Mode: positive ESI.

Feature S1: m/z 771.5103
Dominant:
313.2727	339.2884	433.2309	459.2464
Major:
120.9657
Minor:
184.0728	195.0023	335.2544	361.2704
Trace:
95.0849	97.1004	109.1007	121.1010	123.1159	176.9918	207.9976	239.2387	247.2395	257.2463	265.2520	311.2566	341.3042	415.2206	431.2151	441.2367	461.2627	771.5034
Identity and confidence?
Tentative composition C40H77NaO10P+. RT 47.7 min.
Annotated peaks: m/z 195.0023 C3H9NaO6P+ | m/z 311.2566 C19H35O3+ | m/z 313.2727 C19H37O3+ | m/z 335.2544 C19H36NaO3+ | m/z 339.2884 C21H39O3+ | m/z 341.3042 C21H41O3+ | m/z 361.2704 C21H38NaO3+ | m/z 433.2309 C19H39NaO7P+ | m/z 459.2464 C21H41NaO7P+

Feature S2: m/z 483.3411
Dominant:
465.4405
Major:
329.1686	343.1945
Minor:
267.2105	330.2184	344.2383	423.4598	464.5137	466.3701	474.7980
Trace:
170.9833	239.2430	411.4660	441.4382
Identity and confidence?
Ion formula C29H48NaO4+; adduct and structure open. A better scan would help confirm this. RT 47.7 min.

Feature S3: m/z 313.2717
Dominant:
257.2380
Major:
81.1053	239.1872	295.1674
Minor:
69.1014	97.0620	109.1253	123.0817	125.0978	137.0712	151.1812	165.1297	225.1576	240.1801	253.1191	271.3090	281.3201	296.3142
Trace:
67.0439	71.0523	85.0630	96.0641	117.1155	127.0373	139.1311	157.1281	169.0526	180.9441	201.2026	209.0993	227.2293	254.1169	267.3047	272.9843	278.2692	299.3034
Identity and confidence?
Ion formula C19H37O3+; adduct and structure open. A better scan would help confirm this. Some main peaks are unassigned, so the spectrum may be mixed. RT 47.7 min.

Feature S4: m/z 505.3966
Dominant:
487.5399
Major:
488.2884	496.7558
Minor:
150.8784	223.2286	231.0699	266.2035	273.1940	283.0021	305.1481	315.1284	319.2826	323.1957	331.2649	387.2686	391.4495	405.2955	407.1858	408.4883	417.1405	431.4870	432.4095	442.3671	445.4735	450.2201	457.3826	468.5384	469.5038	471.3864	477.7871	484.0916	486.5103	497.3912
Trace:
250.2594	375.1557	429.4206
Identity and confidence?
Tentative composition C30H53N2O4+. A better scan would help confirm this. RT 47.9 min.

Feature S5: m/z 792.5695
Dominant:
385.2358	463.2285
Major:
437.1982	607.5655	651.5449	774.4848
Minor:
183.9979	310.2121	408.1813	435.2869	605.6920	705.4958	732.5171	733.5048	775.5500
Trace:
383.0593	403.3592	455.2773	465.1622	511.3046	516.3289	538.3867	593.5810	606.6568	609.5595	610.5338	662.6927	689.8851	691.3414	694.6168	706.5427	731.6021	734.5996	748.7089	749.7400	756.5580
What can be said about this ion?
Tentative composition C42H83NO10P+. RT 48.0 min.

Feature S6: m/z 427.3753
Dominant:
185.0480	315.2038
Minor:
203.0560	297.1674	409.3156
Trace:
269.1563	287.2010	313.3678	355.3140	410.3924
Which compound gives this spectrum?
Ion formula C26H51O4+; adduct and structure open. A better scan would help confirm this. Some main peaks are unassigned, so the spectrum may be mixed. RT 48.1 min.

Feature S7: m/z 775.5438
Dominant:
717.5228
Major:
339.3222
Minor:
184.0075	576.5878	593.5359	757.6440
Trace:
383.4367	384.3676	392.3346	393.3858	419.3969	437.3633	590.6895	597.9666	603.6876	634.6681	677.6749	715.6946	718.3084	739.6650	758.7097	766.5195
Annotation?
Tentative composition C42H80O10P+. A better scan would help confirm this. Some main peaks are unassigned, so the spectrum may be mixed. RT 48.2 min.

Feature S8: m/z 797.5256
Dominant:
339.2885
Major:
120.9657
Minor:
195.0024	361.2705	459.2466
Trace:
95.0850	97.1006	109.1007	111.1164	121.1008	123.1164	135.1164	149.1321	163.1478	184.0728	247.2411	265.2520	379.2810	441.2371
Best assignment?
Tentative composition C42H79NaO10P+. RT 48.2 min.
Annotated peaks: m/z 195.0024 C3H9NaO6P+ | m/z 339.2885 C21H39O3+ | m/z 361.2705 C21H38NaO3+ | m/z 459.2466 C21H41NaO7P+

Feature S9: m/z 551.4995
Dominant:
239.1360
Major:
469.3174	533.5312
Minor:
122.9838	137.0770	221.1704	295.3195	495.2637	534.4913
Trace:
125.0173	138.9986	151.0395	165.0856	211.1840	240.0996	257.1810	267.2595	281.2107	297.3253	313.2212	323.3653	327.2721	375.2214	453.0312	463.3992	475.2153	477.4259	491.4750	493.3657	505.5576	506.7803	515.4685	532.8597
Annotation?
Ion formula C35H67O4+; adduct and structure open. A better scan would help confirm this. RT 48.3 min.

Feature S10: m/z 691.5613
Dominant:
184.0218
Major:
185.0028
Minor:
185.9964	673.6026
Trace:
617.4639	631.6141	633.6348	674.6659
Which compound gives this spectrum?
Likely inorganic or metal-containing ion. A better scan would help confirm this. Estimated probability 0.78. RT 48.3 min.

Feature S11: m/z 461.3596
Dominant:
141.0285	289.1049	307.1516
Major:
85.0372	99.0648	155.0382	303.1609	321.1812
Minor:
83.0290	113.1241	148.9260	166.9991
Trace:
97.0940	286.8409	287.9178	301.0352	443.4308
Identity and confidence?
Ion formula C29H49O4+; adduct and structure open. A better scan would help confirm this. Some main peaks are unassigned, so the spectrum may be mixed. RT 48.4 min.

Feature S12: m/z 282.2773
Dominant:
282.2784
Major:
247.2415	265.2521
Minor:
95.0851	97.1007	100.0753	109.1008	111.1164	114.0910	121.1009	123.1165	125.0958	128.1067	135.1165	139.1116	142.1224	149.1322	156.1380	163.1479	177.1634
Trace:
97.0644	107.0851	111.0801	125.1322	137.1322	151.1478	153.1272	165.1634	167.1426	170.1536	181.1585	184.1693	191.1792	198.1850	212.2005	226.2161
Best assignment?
A weak lead: FA 18:1 amide, C18H35NO, [M+H]+. Estimated probability 0.61. RT 48.4 min.
Annotated peaks: m/z 95.0851 C7H11+ | m/z 97.0644 C6H9O+ | m/z 97.1007 C7H13+ | m/z 100.0753 C5H10NO+ | m/z 107.0851 C8H11+ | m/z 109.1008 C8H13+ | m/z 111.0801 C7H11O+ | m/z 111.1164 C8H15+ | m/z 114.0910 C6H12NO+ | m/z 121.1009 C9H13+ | m/z 123.1165 C9H15+ | m/z 125.0958 C8H13O+ | m/z 125.1322 C9H17+ | m/z 128.1067 C7H14NO+ | m/z 135.1165 C10H15+ | m/z 137.1322 C10H17+ | m/z 139.1116 C9H15O+ | m/z 142.1224 C8H16NO+ | m/z 149.1322 C11H17+ | m/z 151.1478 C11H19+ | m/z 153.1272 C10H17O+ | m/z 156.1380 C9H18NO+ | m/z 165.1634 C12H21+ | m/z 167.1426 C11H19O+ | m/z 170.1536 C10H20NO+ | m/z 181.1585 C12H21O+ | m/z 184.1693 C11H22NO+ (C7H14 lost) | m/z 198.1850 C12H24NO+ (C6H12 lost) | m/z 212.2005 C13H26NO+ (C5H10 lost) | m/z 226.2161 C14H28NO+ (C4H8 lost) | m/z 247.2415 C18H31+ (H2O + NH3 lost) | m/z 265.2521 C18H33O+ (NH3 lost) | m/z 282.2784 C18H36NO+ precursor

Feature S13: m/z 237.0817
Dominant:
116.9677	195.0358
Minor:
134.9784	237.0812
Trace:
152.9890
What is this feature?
Reads as calcium adduct ion (CaC8H21O3S+). Estimated probability 0.93. RT 48.4 min.

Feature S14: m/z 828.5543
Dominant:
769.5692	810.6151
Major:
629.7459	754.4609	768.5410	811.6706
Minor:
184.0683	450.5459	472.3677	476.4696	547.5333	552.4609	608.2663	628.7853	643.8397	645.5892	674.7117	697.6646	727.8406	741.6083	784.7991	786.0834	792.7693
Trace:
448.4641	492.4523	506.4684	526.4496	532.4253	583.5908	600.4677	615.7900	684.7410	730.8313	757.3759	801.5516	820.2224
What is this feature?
Tentative composition C41H83NO13P+. This ion alone may not settle the call. RT 48.5 min.

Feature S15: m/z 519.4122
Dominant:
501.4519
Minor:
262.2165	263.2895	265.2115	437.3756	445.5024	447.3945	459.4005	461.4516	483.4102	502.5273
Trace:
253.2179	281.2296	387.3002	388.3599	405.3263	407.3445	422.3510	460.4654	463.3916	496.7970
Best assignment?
Tentative composition C31H55N2O4+. A better scan would help confirm this. RT 48.7 min.

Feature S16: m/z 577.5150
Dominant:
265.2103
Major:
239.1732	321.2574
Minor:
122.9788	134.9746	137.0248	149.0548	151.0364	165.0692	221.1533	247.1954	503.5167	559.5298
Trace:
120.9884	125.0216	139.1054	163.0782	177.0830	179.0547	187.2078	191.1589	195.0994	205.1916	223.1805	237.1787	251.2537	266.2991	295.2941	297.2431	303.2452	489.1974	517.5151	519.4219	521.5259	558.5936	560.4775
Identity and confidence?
Tentative composition C37H69O4+. RT 48.7 min.

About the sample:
Organism: Homo sapiens
Instrument: LTQ Orbitrap Velos
Run details: method: lipidomics, positive mode; time: 3 hours; treatment: MERS-CoV delta35 mutant infection; material: Calu-3 2B4 cells
Project: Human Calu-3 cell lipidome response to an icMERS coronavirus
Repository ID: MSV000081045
